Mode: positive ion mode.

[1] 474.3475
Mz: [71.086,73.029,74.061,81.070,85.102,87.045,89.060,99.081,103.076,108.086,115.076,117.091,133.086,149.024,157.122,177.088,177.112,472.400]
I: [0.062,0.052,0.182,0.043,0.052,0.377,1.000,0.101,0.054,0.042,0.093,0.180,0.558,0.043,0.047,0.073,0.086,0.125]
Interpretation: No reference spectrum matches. Formula: undetermined. Small ions: 117.091 C6H13O2+, 115.076 C6H11O2+, 103.076 C5H11O2+, 99.081 C6H11O+, 89.060 C4H9O2+, 87.045 C4H7O2+, 85.102 C6H13+, 74.061 C3H8NO+, 73.029 C3H5O2+, 71.086 C5H11+. RT 29.2 min.

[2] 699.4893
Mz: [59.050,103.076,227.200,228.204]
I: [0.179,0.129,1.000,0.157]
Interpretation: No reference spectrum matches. Formula: undetermined. Small ions: 103.076 C5H11O2+, 59.050 C3H7O+. RT 29.2 min.

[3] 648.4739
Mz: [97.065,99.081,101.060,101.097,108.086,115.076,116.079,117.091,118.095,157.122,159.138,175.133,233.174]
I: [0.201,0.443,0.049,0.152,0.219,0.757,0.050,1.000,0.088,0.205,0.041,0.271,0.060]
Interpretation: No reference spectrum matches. Formula: undetermined. Small ions: 117.091 C6H13O2+, 115.076 C6H11O2+, 101.097 C6H13O+, 99.081 C6H11O+, 97.065 C6H9O+. RT 29.3 min.

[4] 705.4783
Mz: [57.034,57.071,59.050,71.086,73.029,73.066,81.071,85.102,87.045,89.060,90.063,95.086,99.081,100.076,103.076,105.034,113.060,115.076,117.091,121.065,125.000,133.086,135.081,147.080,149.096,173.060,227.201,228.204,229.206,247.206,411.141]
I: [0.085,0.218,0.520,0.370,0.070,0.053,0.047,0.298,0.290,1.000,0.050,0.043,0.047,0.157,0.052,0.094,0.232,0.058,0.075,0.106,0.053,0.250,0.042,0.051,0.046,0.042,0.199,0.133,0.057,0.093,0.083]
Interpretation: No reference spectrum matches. Formula: undetermined. Small ions: 121.065 C8H9O+, 117.091 C6H13O2+, 115.076 C6H11O2+, 113.060 C6H9O2+, 103.076 C5H11O2+, 100.076 C5H10NO+, 89.060 C4H9O2+, 87.045 C4H7O2+, 85.102 C6H13+, 73.066 C4H9O+, 73.029 C3H5O2+, 71.086 C5H11+. RT 29.3 min.

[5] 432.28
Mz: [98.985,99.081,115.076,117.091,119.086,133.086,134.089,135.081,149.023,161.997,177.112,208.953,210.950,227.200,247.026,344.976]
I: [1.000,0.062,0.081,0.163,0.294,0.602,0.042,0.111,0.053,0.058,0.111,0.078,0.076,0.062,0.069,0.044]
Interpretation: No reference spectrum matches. Formula: undetermined. Small ions: 119.086 C9H11+, 117.091 C6H13O2+, 115.076 C6H11O2+, 99.081 C6H11O+. RT 29.2 min.

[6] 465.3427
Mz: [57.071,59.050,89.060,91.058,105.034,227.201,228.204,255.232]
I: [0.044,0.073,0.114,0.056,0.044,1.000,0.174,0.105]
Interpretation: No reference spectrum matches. Formula: undetermined. Small ions: 89.060 C4H9O2+, 59.050 C3H7O+. RT 29.2 min.

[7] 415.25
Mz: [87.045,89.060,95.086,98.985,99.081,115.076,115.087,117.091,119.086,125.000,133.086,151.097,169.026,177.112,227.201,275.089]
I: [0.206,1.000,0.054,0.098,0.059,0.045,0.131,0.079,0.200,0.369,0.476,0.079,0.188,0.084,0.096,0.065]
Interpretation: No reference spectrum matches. Formula: undetermined. Small ions: 119.086 C9H11+, 117.091 C6H13O2+, 115.087 C5H11N2O+, 99.081 C6H11O+, 95.086 C7H11+, 89.060 C4H9O2+, 87.045 C4H7O2+. RT 29.3 min.

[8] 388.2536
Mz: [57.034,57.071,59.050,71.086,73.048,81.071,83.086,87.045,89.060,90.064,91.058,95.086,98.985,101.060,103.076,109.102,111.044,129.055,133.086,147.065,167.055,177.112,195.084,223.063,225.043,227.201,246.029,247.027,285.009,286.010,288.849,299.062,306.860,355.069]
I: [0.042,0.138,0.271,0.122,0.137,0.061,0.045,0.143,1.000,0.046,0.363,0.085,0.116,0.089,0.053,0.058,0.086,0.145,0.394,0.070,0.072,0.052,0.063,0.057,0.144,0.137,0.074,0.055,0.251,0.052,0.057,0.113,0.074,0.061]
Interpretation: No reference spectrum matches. Formula: undetermined. Small ions: 129.055 C6H9O3+, 111.044 C6H7O2+, 109.102 C8H13+, 103.076 C5H11O2+, 101.060 C5H9O2+, 95.086 C7H11+, 89.060 C4H9O2+, 87.045 C4H7O2+, 81.071 C6H9+, 71.086 C5H11+. RT 29.2 min.

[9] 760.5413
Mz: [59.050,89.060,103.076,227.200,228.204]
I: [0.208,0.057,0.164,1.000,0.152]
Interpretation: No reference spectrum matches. Formula: undetermined. Small ions: 103.076 C5H11O2+, 89.060 C4H9O2+. RT 29.2 min.

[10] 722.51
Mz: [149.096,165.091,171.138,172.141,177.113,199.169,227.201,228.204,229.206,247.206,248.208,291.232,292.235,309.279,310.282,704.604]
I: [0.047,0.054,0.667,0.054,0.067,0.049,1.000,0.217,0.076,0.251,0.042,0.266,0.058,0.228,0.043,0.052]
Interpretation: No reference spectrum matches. Formula: undetermined. RT 29.3 min.

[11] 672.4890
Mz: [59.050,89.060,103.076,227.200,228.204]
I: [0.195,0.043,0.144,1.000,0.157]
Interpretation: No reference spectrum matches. Formula: undetermined. Small ions: 103.076 C5H11O2+, 59.050 C3H7O+. RT 29.2 min.

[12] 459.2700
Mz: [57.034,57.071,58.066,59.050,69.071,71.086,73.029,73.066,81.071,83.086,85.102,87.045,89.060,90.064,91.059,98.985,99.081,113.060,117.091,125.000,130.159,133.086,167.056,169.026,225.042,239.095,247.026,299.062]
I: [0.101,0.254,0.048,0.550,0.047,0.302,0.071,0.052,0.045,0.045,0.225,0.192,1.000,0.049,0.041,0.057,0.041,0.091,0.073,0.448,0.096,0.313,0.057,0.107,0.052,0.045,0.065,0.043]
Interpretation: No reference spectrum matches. Formula: undetermined. Small ions: 130.159 C8H20N+, 117.091 C6H13O2+, 113.060 C6H9O2+, 89.060 C4H9O2+, 87.045 C4H7O2+, 85.102 C6H13+, 73.066 C4H9O+, 73.029 C3H5O2+, 71.086 C5H11+, 59.050 C3H7O+, 57.034 C3H5O+. RT 29.2 min.

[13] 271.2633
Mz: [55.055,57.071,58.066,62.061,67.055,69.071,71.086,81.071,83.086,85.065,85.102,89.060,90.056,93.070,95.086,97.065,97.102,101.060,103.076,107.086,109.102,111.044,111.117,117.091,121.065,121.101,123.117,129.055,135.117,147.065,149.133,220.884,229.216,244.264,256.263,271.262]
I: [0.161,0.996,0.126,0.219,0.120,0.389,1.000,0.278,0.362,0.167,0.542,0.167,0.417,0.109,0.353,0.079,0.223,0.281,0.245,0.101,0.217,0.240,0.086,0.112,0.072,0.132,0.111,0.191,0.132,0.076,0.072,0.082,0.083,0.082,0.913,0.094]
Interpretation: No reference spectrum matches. Formula: undetermined. Small ions: 117.091 C6H13O2+, 111.117 C8H15+, 103.076 C5H11O2+, 101.060 C5H9O2+, 97.102 C7H13+, 89.060 C4H9O2+, 85.102 C6H13+, 85.065 C5H9O+, 83.086 C6H11+, 71.086 C5H11+, 69.071 C5H9+, 67.055 C5H7+, 62.061 C2H8NO+. RT 29.3 min.

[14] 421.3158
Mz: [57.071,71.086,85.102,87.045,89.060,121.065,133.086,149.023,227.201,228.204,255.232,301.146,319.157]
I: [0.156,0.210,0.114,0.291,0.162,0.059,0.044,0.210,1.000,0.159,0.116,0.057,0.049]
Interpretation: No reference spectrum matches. Formula: undetermined. Small ions: 121.065 C8H9O+, 89.060 C4H9O2+, 87.045 C4H7O2+, 85.102 C6H13+, 71.086 C5H11+. RT 29.2 min.

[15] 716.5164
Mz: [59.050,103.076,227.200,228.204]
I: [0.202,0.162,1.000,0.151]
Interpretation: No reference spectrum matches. Formula: undetermined. Small ions: 103.076 C5H11O2+, 59.050 C3H7O+. RT 29.2 min.

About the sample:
Source: Theonella swinhoei
Acquired on: Q Exactive
Material: whole sponge
Strain: yellow chemotype
Study: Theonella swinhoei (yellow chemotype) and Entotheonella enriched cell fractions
